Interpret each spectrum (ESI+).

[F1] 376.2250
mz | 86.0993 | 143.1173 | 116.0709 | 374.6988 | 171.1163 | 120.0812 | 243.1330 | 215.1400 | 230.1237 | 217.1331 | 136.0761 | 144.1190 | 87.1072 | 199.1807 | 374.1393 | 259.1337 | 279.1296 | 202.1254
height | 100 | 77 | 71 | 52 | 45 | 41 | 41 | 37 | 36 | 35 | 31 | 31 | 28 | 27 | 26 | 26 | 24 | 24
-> By mass alone: 171.1163 C13H15+, 136.0761 C8H10NO+, 120.0812 C8H10N+, 116.0709 C5H10NO2+. Eluted at 3.0 min.

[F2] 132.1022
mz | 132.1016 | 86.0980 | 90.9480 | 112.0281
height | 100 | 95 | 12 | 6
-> Tentative composition C6H14NO2+. Eluted at 3.2 min.

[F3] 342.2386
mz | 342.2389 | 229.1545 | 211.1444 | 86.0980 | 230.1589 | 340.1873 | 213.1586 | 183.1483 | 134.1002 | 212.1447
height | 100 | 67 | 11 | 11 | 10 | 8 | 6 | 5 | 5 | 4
annotation | C17H32N3O4+ (precursor) | C11H21N2O3+ | C11H19N2O2+ | - | - | - | C11H21N2O2+ | C10H19N2O+ | - | -
-> C17H32N3O4+; most likely C17H31N3O4 as [M+H]+. No structure assigned. A better scan would help confirm this. (p = 0.86). Eluted at 3.0 min.
Possible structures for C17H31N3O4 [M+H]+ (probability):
  diprotin A, CCC(C)C(N)C(=O)N1CCCC1C(=O)NC(C(=O)O)C(C)CC: 19%
  Ile-Ile-Pro, CCC(C)C(N)C(=O)NC(C(=O)N1CCCC1C(=O)O)C(C)CC: 5%
  Leu-Ile-Pro, CCC(C)C(NC(=O)C(N)CC(C)C)C(=O)N1CCCC1C(=O)O: 4%
  CCC(C)C(N)C(=O)N1CCC(C(=O)NC(C(=O)O)C(C)C)CC1: 4%
  Ile-Leu-Pro, CCC(C)C(N)C(=O)NC(CC(C)C)C(=O)N1CCCC1C(=O)O: 4%
  other: 64%

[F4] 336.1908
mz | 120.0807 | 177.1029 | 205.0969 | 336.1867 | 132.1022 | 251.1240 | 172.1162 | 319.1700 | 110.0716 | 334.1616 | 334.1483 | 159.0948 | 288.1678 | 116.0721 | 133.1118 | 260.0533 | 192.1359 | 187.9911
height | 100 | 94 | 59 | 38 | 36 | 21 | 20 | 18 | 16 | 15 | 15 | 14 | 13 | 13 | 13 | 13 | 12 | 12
annotation | C8H10N+ | C10H13N2O+ | C11H13N2O2+ | - | C6H14NO2+ | - | - | - | C5H8N3+ | - | - | - | - | - | - | - | - | -
-> C17H26N3O4+; most likely C17H25N3O4 as [M+H]+. No structure assigned. (p = 0.84). Eluted at 3.1 min.
Possible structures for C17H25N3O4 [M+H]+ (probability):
  Phe-Gly-Leu, CC(C)CC(NC(=O)CNC(=O)C(N)Cc1ccccc1)C(=O)O: 20%
  Gly-Phe-Leu, CC(C)CC(NC(=O)C(Cc1ccccc1)NC(=O)CN)C(=O)O: 13%
  Leu-Gly-Phe, CC(C)CC(N)C(=O)NCC(=O)NC(Cc1ccccc1)C(=O)O: 10%
  Gly-Phe-Ile, CCC(C)C(NC(=O)C(Cc1ccccc1)NC(=O)CN)C(=O)O: 6%
  Phe-Gly-Ile, CCC(C)C(NC(=O)CNC(=O)C(N)Cc1ccccc1)C(=O)O: 6%
  other: 45%

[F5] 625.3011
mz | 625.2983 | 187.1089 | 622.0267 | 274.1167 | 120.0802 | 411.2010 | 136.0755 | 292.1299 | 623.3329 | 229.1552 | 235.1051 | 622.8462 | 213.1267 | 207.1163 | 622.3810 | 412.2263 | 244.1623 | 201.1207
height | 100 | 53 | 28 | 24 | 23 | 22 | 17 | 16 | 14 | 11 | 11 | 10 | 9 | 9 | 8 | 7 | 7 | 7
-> By mass alone: 136.0755 C8H10NO+, 120.0802 C8H10N+. Eluted at 3.2 min.

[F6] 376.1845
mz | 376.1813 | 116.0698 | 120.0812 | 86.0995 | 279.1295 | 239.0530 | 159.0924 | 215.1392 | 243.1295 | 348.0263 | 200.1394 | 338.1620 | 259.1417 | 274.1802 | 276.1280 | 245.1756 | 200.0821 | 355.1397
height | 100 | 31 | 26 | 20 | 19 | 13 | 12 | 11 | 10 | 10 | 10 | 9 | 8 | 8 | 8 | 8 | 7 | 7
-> By mass alone: 120.0812 C8H10N+, 116.0698 C5H10NO2+. Eluted at 3.1 min.

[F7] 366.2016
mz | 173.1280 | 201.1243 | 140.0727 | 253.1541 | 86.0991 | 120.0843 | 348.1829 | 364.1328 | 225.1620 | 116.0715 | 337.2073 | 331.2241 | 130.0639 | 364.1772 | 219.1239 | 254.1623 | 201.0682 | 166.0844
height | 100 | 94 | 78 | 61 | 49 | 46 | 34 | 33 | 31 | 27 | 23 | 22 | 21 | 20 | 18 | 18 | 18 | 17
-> Tentative composition C18H28N3O5+. Eluted at 3.1 min.

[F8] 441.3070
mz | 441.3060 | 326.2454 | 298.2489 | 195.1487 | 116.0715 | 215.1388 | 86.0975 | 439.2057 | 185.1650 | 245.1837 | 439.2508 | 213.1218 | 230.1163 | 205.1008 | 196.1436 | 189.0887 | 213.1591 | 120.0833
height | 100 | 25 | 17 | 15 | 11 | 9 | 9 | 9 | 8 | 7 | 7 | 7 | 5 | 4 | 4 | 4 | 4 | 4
annotation | C22H41N4O5+ (precursor) | - | C16H32N3O2+ | C11H19N2O+ | - | C10H19N2O3+ | - | - | C10H21N2O+ | - | - | - | - | C16H13+ | C10H18N3O+ | C10H11N3O+• | C11H21N2O2+ | -
-> C22H41N4O5+; most likely C22H40N4O5 as [M+H]+. No structure assigned. A better scan would help confirm this. (p = 0.88). Eluted at 3.0 min.

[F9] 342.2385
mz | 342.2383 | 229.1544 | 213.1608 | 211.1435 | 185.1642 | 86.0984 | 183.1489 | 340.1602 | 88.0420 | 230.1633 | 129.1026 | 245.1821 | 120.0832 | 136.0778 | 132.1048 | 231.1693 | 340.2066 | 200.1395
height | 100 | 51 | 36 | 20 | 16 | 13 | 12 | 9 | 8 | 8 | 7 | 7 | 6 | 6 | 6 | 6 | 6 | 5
annotation | C17H32N3O4+ (precursor) | C11H21N2O3+ | - | C11H19N2O2+ | C10H21N2O+ | - | C10H19N2O+ | - | - | - | C6H13N2O+ | - | - | - | - | C11H23N2O3+ | - | C9H18N3O2+
-> C17H32N3O4+; most likely C17H31N3O4 as [M+H]+. No structure assigned. A better scan would help confirm this. (p = 0.78). Eluted at 3.0 min.
Possible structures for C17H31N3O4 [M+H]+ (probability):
  Leu-Pro-Ile, CCC(C)C(NC(=O)C1CCCN1C(=O)C(N)CC(C)C)C(=O)O: 4%
  diprotin A, CCC(C)C(N)C(=O)N1CCCC1C(=O)NC(C(=O)O)C(C)CC: 4%
  Leu-Pro-Leu, CC(C)CC(N)C(=O)N1CCCC1C(=O)NC(CC(C)C)C(=O)O: 3%
  other: 89%

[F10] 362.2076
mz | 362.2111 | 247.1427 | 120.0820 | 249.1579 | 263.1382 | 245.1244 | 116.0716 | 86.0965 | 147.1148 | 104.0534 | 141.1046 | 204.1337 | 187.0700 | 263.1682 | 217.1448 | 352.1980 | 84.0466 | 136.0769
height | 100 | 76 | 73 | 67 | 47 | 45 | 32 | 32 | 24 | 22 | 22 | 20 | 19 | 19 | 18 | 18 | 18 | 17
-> By mass alone: 86.0965 C5H12N+. Eluted at 3.0 min.

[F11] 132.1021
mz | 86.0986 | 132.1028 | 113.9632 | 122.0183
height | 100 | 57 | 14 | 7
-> The ion is C6H14NO2+. A better scan would help confirm this. Eluted at 2.9 min.

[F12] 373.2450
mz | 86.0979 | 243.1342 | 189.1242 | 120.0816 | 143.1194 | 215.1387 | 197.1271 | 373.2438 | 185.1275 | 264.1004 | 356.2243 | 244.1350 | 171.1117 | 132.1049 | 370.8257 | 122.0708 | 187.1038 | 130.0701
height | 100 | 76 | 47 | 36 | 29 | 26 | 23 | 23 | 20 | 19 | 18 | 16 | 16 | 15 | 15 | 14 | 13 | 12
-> The ion is C17H33N4O5+. A better scan would help confirm this. Eluted at 3.0 min.

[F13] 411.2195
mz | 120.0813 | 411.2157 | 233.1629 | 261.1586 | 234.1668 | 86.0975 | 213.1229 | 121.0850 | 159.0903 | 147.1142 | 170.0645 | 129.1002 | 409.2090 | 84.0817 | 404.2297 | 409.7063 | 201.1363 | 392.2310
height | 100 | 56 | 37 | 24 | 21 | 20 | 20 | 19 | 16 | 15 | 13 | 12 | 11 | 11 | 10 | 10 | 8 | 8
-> By mass alone: 120.0813 C8H10N+. Eluted at 3.1 min.

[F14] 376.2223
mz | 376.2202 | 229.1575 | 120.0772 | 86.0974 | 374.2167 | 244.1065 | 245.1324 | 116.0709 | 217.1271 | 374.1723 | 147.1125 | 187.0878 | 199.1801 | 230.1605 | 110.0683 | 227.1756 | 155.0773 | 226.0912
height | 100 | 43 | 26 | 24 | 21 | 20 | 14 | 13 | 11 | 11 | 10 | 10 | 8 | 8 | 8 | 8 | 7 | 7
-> By mass alone: 147.1125 C6H15N2O2+, 116.0709 C5H10NO2+. Eluted at 3.2 min.

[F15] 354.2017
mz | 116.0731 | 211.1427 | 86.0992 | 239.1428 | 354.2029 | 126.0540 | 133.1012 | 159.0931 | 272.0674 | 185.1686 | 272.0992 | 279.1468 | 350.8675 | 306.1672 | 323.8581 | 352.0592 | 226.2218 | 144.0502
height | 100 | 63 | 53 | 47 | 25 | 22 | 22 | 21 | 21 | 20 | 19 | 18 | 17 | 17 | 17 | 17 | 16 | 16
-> Tentative composition C17H28N3O5+. Some main peaks are unassigned, so the spectrum may be mixed. Eluted at 3.1 min.

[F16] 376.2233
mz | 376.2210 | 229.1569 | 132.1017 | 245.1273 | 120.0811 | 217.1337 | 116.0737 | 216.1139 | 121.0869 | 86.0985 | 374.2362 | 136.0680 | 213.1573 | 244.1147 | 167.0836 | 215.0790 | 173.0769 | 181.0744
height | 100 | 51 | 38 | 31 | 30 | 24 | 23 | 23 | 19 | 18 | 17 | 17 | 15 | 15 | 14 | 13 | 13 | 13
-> Tentative composition C20H30N3O4+. Eluted at 3.2 min.

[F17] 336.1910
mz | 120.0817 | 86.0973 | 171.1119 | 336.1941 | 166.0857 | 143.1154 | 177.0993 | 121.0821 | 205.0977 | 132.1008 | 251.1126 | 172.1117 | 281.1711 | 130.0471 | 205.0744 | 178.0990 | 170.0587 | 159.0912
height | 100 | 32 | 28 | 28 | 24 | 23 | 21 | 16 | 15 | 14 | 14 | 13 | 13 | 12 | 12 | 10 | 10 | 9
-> Tentative composition C17H26N3O4+. Eluted at 3.2 min.

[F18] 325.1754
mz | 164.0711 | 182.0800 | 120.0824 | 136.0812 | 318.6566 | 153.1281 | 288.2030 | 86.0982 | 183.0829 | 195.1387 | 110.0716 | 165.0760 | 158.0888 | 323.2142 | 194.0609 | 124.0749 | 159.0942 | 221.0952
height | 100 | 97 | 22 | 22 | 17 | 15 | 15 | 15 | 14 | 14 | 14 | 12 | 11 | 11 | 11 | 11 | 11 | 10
annotation | C9H10NO2+ | C9H12NO3+ | - | - | - | C10H17O+ | - | - | - | C12H19O2+ | - | - | - | - | - | C7H10NO+ | - | -
-> Tentative composition C16H25N2O5+. This ion alone may not settle the call. (p = 0.71). Eluted at 3.0 min.

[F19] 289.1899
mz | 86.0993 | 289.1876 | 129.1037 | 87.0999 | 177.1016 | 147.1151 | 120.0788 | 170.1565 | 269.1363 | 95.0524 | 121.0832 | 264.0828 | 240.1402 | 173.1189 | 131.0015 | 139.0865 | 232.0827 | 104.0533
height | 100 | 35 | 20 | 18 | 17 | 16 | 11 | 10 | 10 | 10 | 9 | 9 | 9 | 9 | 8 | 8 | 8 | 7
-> Tentative composition C17H25N2O2+. Some main peaks are unassigned, so the spectrum may be mixed. Eluted at 3.1 min.

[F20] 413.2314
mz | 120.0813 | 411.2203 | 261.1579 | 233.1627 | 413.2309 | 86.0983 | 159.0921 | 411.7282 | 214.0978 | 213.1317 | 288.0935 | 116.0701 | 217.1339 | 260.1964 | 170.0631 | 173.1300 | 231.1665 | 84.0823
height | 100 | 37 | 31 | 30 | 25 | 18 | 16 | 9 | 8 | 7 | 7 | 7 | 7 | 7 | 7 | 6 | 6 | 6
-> By mass alone: 159.0921 C10H11N2+, 120.0813 C8H10N+, 116.0701 C5H10NO2+. Eluted at 3.1 min.

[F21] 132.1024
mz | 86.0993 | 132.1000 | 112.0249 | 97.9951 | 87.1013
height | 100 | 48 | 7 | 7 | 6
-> Tentative composition C6H14NO2+. A better scan would help confirm this. Eluted at 3.1 min.

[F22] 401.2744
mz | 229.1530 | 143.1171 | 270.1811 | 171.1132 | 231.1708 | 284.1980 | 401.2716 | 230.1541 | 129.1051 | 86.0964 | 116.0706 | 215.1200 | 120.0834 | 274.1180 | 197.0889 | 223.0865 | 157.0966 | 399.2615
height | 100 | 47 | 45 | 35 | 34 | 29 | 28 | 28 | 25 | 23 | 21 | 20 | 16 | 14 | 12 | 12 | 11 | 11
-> C19H37N4O5+; most likely C19H36N4O5 as [M+H]+. No structure assigned. Eluted at 3.2 min.

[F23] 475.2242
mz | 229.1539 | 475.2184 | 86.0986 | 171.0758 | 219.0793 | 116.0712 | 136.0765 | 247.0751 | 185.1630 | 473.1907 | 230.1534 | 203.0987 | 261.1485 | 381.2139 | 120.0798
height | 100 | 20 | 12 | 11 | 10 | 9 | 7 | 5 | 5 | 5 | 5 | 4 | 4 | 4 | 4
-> By mass alone: 171.0758 C7H11N2O3+, 116.0712 C5H10NO2+. Eluted at 3.0 min.

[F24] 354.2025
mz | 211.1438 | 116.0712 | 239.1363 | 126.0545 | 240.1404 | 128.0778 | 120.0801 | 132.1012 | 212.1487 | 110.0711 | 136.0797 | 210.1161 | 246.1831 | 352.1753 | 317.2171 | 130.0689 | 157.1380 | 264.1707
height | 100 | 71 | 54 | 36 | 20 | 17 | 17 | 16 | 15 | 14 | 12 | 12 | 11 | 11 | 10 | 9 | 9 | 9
annotation | C11H19N2O2+ | C5H10NO2+ | - | C6H8NO2+ | - | - | C8H10N+ | C6H14NO2+ | - | C5H8N3+ | - | - | - | - | - | - | - | C14H22N3O2+ (loss of C3H6O3)
-> C17H28N3O5+; most likely C17H27N3O5 as [M+H]+. No structure assigned. A better scan would help confirm this. (p = 0.91). Eluted at 3.0 min.
Possible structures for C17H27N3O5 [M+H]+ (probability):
  CCC(C)C(NC(=O)C1CCCN1C=O)C(=O)N1CCCC1C(=O)O (in silico): 11%
  CC(C)CC(NC(=O)C1CCCN1C=O)C(=O)N1CCCC1C(=O)O (in silico): 6%
  other: 83%

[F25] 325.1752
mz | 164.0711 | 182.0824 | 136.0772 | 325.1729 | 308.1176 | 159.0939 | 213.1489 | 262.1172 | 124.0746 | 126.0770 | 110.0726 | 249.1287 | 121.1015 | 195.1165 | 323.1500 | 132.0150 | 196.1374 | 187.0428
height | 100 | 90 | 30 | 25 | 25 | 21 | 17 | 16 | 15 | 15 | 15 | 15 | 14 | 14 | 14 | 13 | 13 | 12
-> Tentative composition C16H25N2O5+. Eluted at 3.0 min.

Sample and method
Source: Mus musculus
Mass spectrometer: maXis
Preparation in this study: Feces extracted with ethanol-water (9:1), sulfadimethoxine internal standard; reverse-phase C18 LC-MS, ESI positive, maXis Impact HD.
Run details: antibiotics: none; treatment: high-fat diet; health: T1d, NASH driven HCC, no IgA; extract: ethanol-water (9:1); strain: C57Bl/6; material: feces; time: 6 months; method: reverse phase C18, ESI positive, maXis Impact HD; genotype: Iga knockout
Study: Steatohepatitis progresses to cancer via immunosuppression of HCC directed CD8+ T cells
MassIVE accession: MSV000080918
